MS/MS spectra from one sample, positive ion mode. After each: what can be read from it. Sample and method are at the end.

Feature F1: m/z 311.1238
120.081: 18
129.102: 16
130.050: 10 C5H8NO3+
136.076: 92 C8H10NO+ tyrosine immonium
165.055: 93 C9H9O3+
169.134: 8
177.102: 8 C10H13N2O+
180.088: 32
182.081: 100 C9H12NO3+
183.085: 7
197.129: 9 C10H17N2O2+
202.086: 11 C12H12NO2+
213.124: 16 C10H17N2O3+ (C4H2O3 lost)
215.139: 21
247.108: 19 C13H15N2O3+ (CH2O2 + H2O lost)
248.092: 10 C13H14NO4+ (CH5NO2 lost)
294.097: 17 C14H16NO6+ (NH3 lost)
311.124: 9 C14H19N2O6+ precursor
Result: [M+H]+ of C14H18N2O6, probably Glutamyltyrosine, NC(CCC(=O)NC(Cc1ccc(O)cc1)C(=O)O)C(=O)O. Class: Carboxylic acids and derivatives. Estimated probability 0.88. RT 36 s.
Structure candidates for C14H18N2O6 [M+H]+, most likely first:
- Glutamyltyrosine, NC(CCC(=O)NC(Cc1ccc(O)cc1)C(=O)O)C(=O)O 0.88
- something else 0.12

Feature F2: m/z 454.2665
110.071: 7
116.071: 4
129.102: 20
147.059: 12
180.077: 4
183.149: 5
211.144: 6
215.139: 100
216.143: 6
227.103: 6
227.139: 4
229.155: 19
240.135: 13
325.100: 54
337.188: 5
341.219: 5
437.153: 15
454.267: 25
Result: Low-mass fragments fit 110.071 C5H8N3+. No formula scored well. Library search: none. RT 40 s.

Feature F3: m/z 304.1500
101.071: 15 C4H9N2O+
110.071: 15 C5H8N3+
120.081: 10
127.050: 94 C5H7N2O2+
128.107: 80 C7H14NO+
129.102: 30
129.110: 13
130.065: 6 C9H8N+
132.102: 100 C6H14NO2+
145.061: 42 C5H9N2O3+
155.082: 7 C7H11N2O2+
173.056: 44 C6H9N2O4+
175.119: 7
183.113: 10 C9H15N2O2+
190.071: 12 C7H12NO5+
201.124: 15 C9H17N2O3+
240.134: 15 C11H18N3O3+ (CH2O2 + H2O lost)
247.129: 15 C10H19N2O5+ (C2H3NO lost)
Result: Ion C12H22N3O6+, likely [M+H]+ of C12H21N3O6; structure open. Estimated probability 0.72. RT 42 s.

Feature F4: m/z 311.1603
110.071: 9
116.071: 7 C5H10NO2+
120.081: 14
129.102: 16
136.076: 21 C8H10NO+
152.071: 12 C8H10NO2+
166.087: 6 C9H12NO2+
169.134: 10 C9H17N2O+
180.066: 10 C9H10NO3+
182.081: 10 C9H12NO3+
183.149: 9 C10H19N2O+
197.128: 6 C10H17N2O2+
198.076: 100 C9H12NO4+
199.080: 5
213.123: 4
247.108: 11 C13H15N2O3+ (C2H8O2 lost)
293.113: 8
311.161: 28 C15H23N2O5+ precursor
Result: Best ion formula, uncertain: C15H23N2O5+. Class: Carboxylic acids and derivatives. Estimated probability 0.52. RT 78 s.
Structure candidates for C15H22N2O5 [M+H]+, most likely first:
- CC(C)CC(N)C(=O)NC(Cc1ccc(O)c(O)c1)C(=O)O 0.13
- something else 0.87

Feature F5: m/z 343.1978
116.071: 11 C5H10NO2+
129.102: 23
155.082: 29 C7H11N2O2+
173.092: 13 C7H13N2O3+
183.149: 15 C10H19N2O+
184.108: 30 C8H14N3O2+
195.077: 13 C9H11N2O3+
212.103: 47 C9H14N3O3+
229.119: 11 C10H17N2O4+
229.155: 90 C11H21N2O3+
246.145: 16 C10H20N3O4+ (C5H7NO lost)
267.134: 76 C13H19N2O4+ (C2H8N2O lost)
308.161: 19 C15H22N3O4+ (H2O + NH3 lost)
309.145: 100
310.148: 11
325.187: 22 C15H25N4O4+ (H2O lost)
326.172: 41 C15H24N3O5+ (NH3 lost)
343.198: 39 C15H27N4O5+ precursor
Result: Ion C15H27N4O5+, likely [M+H]+ of C15H26N4O5; structure open. Estimated probability 0.96. RT 80 s.

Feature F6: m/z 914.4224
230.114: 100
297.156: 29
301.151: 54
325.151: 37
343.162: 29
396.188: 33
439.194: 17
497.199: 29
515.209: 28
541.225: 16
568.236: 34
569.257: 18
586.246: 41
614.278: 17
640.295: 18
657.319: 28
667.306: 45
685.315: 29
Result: No formula scored well. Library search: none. RT 90 s.

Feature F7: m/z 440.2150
110.071: 22 C5H8N3+
116.071: 15 C5H10NO2+
129.102: 34
136.076: 14 C8H10NO+
166.054: 82 C11H6N2+•
167.057: 13
169.134: 48 C9H17N2O+
187.087: 18 C11H11N2O+
197.129: 19 C10H17N2O2+
213.124: 15 C10H17N2O3+
246.124: 36 C13H16N3O2+
252.098: 68 C11H14N3O4+
266.114: 86 C12H16N3O4+
272.160: 13 C12H22N3O4+
274.119: 19 C14H16N3O3+
337.188: 100 C16H25N4O4+
338.191: 13
440.215: 28 C19H30N5O7+ precursor
Result: Ion C19H30N5O7+, likely [M+H]+ of C19H29N5O7; structure open. Estimated probability 0.76. RT 96 s.

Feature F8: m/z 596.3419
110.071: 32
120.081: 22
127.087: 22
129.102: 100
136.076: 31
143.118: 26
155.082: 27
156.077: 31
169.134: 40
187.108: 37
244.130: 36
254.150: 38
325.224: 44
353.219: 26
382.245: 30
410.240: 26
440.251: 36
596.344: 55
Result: Low-mass fragments fit 169.134 C9H17N2O+, 156.077 C6H10N3O2+, 155.082 C7H11N2O2+, 143.118 C7H15N2O+, 136.076 C8H10NO+, 127.087 C6H11N2O+, 110.071 C5H8N3+. No formula scored well. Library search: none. RT 123 s.

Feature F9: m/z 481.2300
110.072: 20 C5H8N3+
120.081: 18
129.102: 61
130.050: 10 C5H8NO3+
136.076: 52 C8H10NO+
148.061: 40 C5H10NO4+
156.077: 11 C6H10N3O2+
166.054: 29 C11H6N2+•
173.129: 12 C8H17N2O2+
184.076: 14 C12H10NO+
187.072: 11 C7H11N2O4+
193.097: 91 C10H13N2O2+
201.124: 18 C9H17N2O3+
221.092: 88 C11H13N2O3+
243.134: 11 C11H19N2O4+
261.145: 100 C11H21N2O5+
270.124: 19 C15H16N3O2+
288.135: 85 C15H18N3O3+
Result: Ion C22H33N4O8+, likely [M+H]+ of C22H32N4O8; structure open. This scan alone may not settle the call. Estimated probability 0.80. RT 123 s.

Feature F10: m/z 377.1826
110.071: 34 C5H8N3+
116.071: 32 C5H10NO2+
120.081: 70
129.102: 59
136.076: 38 C8H10NO+
141.102: 35 C7H13N2O+
143.118: 19 C7H15N2O+
166.087: 18 C9H12NO2+
184.108: 24 C8H14N3O2+
199.181: 30
201.124: 31 C9H17N2O3+
212.103: 31 C9H14N3O3+
215.140: 52 C10H19N2O3+
263.140: 78 C14H19N2O3+
301.119: 100 C16H17N2O4+ (C2H8N2O lost)
343.129: 93
359.173: 20 C18H23N4O4+ (H2O lost)
360.156: 22 C18H22N3O5+ (NH3 lost)
Result: [M+H]+ of C18H24N4O5; a weak lead is Asn-Pro-Phe, NC(=O)CC(N)C(=O)N1CCCC1C(=O)NC(Cc1ccccc1)C(=O)O or something close to it. Estimated probability 0.51. RT 124 s.
Structure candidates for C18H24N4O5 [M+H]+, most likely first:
- Asn-Pro-Phe, NC(=O)CC(N)C(=O)N1CCCC1C(=O)NC(Cc1ccccc1)C(=O)O 0.20
- something else 0.80

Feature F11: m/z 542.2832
110.071: 17 C5H8N3+
116.071: 13 C5H10NO2+
129.102: 31
136.076: 10 C8H10NO+
156.077: 10 C6H10N3O2+
157.097: 100 C7H13N2O2+
175.108: 11 C7H15N2O3+
185.092: 65 C8H13N2O3+
199.108: 30 C9H15N2O3+
227.103: 43 C10H15N2O4+
231.098: 9 C9H15N2O5+
243.135: 10 C11H19N2O4+
264.134: 10 C13H18N3O3+
282.145: 11 C13H20N3O4+
358.198: 35 C16H28N3O6+
411.188: 14 C18H27N4O7+
455.251: 35 C21H35N4O7+ (C3H5NO2 lost)
542.282: 11 C24H40N5O9+ precursor
Result: Ion C24H40N5O9+, likely [M+H]+ of C24H39N5O9; structure open. This scan alone may not settle the call. Estimated probability 0.80. RT 135 s.
Structure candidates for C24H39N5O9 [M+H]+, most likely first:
- CC(C)CC(NC(=O)C(CCC(=O)O)NC(=O)C1CCCN1C(=O)C1CCCN1C(=O)C(N)CO)C(=O)O (in silico) 0.09
- CCC(C)C(NC(=O)C(CCC(=O)O)NC(=O)C1CCCN1C(=O)C1CCCN1C(=O)C(N)CO)C(=O)O (in silico) 0.06
- something else 0.85

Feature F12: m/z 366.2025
101.071: 4 C4H9N2O+
110.071: 6 C5H8N3+
116.071: 3
120.081: 13
128.107: 3
129.102: 15
130.086: 3
132.102: 3
136.076: 4 C8H10NO+
156.077: 3
166.087: 8 C9H12NO2+
173.129: 100 C8H17N2O2+
174.132: 4
201.124: 23 C9H17N2O3+
244.166: 2
325.085: 6
338.171: 2
343.096: 4
Result: [M+H]+ of C18H27N3O5; a weak lead is Thr-Val-Phe, CC(C)C(NC(=O)C(N)C(C)O)C(=O)NC(Cc1ccccc1)C(=O)O or something close to it. Class: Polypeptides. Estimated probability 0.52. RT 136 s.
Structure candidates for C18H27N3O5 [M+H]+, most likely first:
- Thr-Val-Phe, CC(C)C(NC(=O)C(N)C(C)O)C(=O)NC(Cc1ccccc1)C(=O)O 0.31
- something else 0.69

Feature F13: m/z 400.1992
110.071: 11 C5H8N3+
120.081: 5
129.102: 13
142.086: 5 C7H12NO2+
169.097: 6 C8H13N2O2+
169.134: 100 C9H17N2O+
170.137: 13
171.113: 9 C8H15N2O2+
197.129: 61 C10H17N2O2+
198.132: 11
203.139: 9 C9H19N2O3+
229.155: 11 C11H21N2O3+
235.119: 13 C11H15N4O2+
263.139: 18 C14H19N2O3+
268.166: 22 C13H22N3O3+
269.170: 6
364.177: 20 C20H22N5O2+ (2 H2O lost)
382.188: 8 C20H24N5O3+ (H2O lost)
Result: Best ion formula, uncertain: C20H26N5O4+. Estimated probability 0.56. RT 140 s.

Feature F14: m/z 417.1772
120.081: 5
127.087: 9 C6H11N2O+
129.102: 8
155.082: 7 C7H11N2O2+
157.097: 3
173.092: 100 C7H13N2O3+
174.096: 4
204.125: 3
217.134: 38 C13H17N2O+
224.103: 11 C10H14N3O3+
234.088: 4
243.134: 5 C11H19N2O4+
245.129: 14 C14H17N2O2+
252.098: 49 C11H14N3O4+
253.102: 3
263.139: 3
320.161: 4
417.177: 23 C20H25N4O6+ precursor
Result: Best ion formula, uncertain: C20H25N4O6+. Estimated probability 0.79. RT 143 s.

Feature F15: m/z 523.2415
104.053: 30
110.071: 33 C5H8N3+
120.081: 47
129.102: 80
136.076: 21 C8H10NO+
147.113: 45 C6H15N2O2+
166.087: 29 C9H12NO2+
217.082: 37 C8H13N2O5+
229.119: 46 C10H17N2O4+
235.108: 34 C12H15N2O3+
245.077: 100 C9H13N2O6+
260.197: 32 C12H26N3O3+
263.103: 45 C13H15N2O4+
277.119: 21 C14H17N2O4+
285.120: 28 C11H17N4O5+
314.171: 29 C14H24N3O5+
330.166: 32 C14H24N3O6+
358.161: 28 C15H24N3O7+
Result: Ion C24H35N4O9+, likely [M+H]+ of C24H34N4O9; structure open. This scan alone may not settle the call. Estimated probability 0.70. RT 144 s.

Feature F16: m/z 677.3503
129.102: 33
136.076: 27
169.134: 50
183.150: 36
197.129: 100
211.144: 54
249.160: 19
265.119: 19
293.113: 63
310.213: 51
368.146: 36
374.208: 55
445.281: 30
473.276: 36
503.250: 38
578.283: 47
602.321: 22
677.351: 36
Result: Low-mass fragments fit 169.134 C9H17N2O+, 136.076 C8H10NO+. Ranked ion formulas (unconfirmed): C32H49N6O10+ (100% of fragment height). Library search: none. RT 145 s.

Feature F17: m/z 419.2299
120.081: 13
127.087: 9 C6H11N2O+
129.102: 14
155.082: 49 C7H11N2O2+
166.087: 7 C9H12NO2+
169.134: 22 C9H17N2O+
187.108: 10 C8H15N2O3+
188.071: 41 C11H10NO2+
197.129: 17 C10H17N2O2+
201.124: 7 C9H17N2O3+
205.098: 22 C11H13N2O2+
215.103: 10 C9H15N2O4+
223.108: 7 C11H15N2O3+
254.150: 9 C12H20N3O3+
320.125: 16 C15H18N3O5+ (C6H13N lost)
320.161: 100 C16H22N3O4+ (C5H9NO lost)
321.164: 10
419.229: 19 C21H31N4O5+ precursor
Result: Ion C21H31N4O5+, likely [M+H]+ of C21H30N4O5; structure open. Class: Polypeptides. Estimated probability 0.90. RT 156 s.

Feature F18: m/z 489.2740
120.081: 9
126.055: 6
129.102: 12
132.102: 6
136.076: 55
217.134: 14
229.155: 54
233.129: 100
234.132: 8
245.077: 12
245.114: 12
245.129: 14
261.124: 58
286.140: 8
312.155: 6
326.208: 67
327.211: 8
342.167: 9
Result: Low-mass fragments fit 136.076 C8H10NO+, 132.102 C6H14NO2+, 126.055 C6H8NO2+. No formula scored well. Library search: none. RT 162 s.

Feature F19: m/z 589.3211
120.081: 16
129.102: 12
143.082: 13 C6H11N2O2+
166.087: 44 C9H12NO2+
169.134: 52 C9H17N2O+
171.077: 44 C7H11N2O3+
197.129: 62 C10H17N2O2+
198.132: 10
203.103: 9 C8H15N2O4+
209.092: 13 C10H13N2O3+
263.139: 76 C14H19N2O3+
264.143: 18
302.172: 100 C13H24N3O5+
303.175: 9
317.059: 19
326.172: 40 C15H24N3O5+
327.175: 14
345.054: 11
Result: Best ion formula, uncertain: C25H45N6O10+. This ion alone may not settle the call. Estimated probability 0.52. RT 170 s.

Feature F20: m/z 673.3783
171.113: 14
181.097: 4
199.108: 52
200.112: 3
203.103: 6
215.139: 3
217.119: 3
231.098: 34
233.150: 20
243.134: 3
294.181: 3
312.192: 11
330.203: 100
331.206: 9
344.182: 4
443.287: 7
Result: Low-mass fragments fit 171.113 C8H15N2O2+. Ranked ion formulas (unconfirmed): C30H53N6O11+ (97% of fragment height). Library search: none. RT 186 s.

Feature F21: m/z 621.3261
120.081: 58
129.102: 12
143.118: 16 C7H15N2O+
189.124: 18 C8H17N2O3+
227.175: 11 C12H23N2O2+
258.145: 26 C11H20N3O4+
263.103: 15
286.140: 64 C12H20N3O5+
320.125: 56 C15H18N3O5+
387.204: 39 C20H27N4O4+
388.187: 21 C20H26N3O5+
399.224: 20 C18H31N4O6+
405.214: 100
406.216: 15
433.208: 23 C21H29N4O6+
501.272: 13 C26H37N4O6+
518.297: 20 C26H40N5O6+
576.315: 11
Result: Ion C29H45N6O9+, likely [M+H]+ of C29H44N6O9; structure open. Estimated probability 0.90. RT 190 s.

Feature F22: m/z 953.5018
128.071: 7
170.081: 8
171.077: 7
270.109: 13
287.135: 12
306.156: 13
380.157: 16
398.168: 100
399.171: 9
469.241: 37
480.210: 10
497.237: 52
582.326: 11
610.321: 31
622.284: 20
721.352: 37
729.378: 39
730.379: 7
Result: Low-mass fragments fit 171.077 C7H11N2O3+, 170.081 C8H12NO3+, 128.071 C6H10NO2+. No formula scored well. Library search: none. RT 192 s.

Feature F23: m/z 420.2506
100.112: 15 C6H14N+
120.081: 14
129.102: 11
136.076: 8 C8H10NO+
154.159: 5 C10H20N+
155.118: 26 C8H15N2O+
166.087: 6 C9H12NO2+
183.186: 71 C11H23N2+
211.181: 100 C12H23N2O+
212.184: 6
239.176: 18 C13H23N2O2+
245.140: 8
251.103: 5 C12H15N2O4+
289.156: 9 C16H21N2O3+
307.166: 11 C16H23N2O4+
351.047: 6
378.200: 6
379.204: 5
Result: Best ion formula, uncertain: C22H34N3O5+. Estimated probability 0.64. RT 196 s.

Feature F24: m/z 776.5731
103.039: 2
113.060: 3
117.091: 3
123.081: 3
131.071: 10 C6H11O3+
133.086: 100 C6H13O3+
134.089: 3
175.097: 5 C8H15O4+
177.112: 26 C8H17O4+
221.139: 4 C10H21O5+
591.359: 3
Result: Best ion formula, uncertain: C38H82NO14+. Estimated probability 0.67. RT 462 s.
Structure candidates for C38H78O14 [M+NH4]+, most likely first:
- CCCCCCCCCCCCOCCOCCOCCOCCOCCOCCOCCOCCOCCOCCOCCOCCOCCO 0.33
- something else 0.67

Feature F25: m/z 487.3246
107.086: 2 C8H11+
109.101: 1 C8H13+
111.080: 1 C7H11O+
113.060: 2 C6H9O2+
115.076: 2 C6H11O2+
121.101: 2 C9H13+
123.042: 2 C5H8NaO2+
123.081: 4 C8H11O+
123.117: 2 C9H15+
137.058: 2 C6H10NaO2+
137.096: 2 C9H13O+
197.078: 2 C8H14NaO4+
209.079: 3
283.115: 1
319.137: 13 C12H24NaO8+
320.140: 2
429.319: 3 C22H46NaO6+ (C2H2O2 lost)
487.325: 100 C24H48NaO8+ precursor
Result: Ion C24H48NaO8+, likely [M+Na]+ of C24H48O8; structure open. Estimated probability 0.82. RT 469 s.
Structure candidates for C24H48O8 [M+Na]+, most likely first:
- 3,6,9,12,15,18-Hexaoxatriacontanoic acid, CCCCCCCCCCCCOCCOCCOCCOCCOCCOCC(=O)O 0.17
- something else 0.83

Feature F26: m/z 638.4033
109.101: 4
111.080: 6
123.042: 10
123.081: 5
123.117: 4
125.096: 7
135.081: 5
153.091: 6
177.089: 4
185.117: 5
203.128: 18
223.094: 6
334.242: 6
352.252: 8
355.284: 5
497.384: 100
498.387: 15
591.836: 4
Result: Mass differences fit C2H8NO4P to 497.384. Low-mass fragments fit 135.081 C9H11O+, 125.096 C8H13O+, 123.081 C8H11O+, 111.080 C7H11O+. No formula scored well. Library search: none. RT 485 s.

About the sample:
Organism: Pseudomonas sp. GV054
Instrument: Q Exactive
Preparation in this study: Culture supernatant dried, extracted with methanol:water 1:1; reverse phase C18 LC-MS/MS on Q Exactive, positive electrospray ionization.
Extract: methanol-water (1:1)
Material: culture supernatant
Method: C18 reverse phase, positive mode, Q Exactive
Medium: R2A
Strain: Pseudomonas sp. GV054
Project: Populus trees 153 microbial isolates
Repository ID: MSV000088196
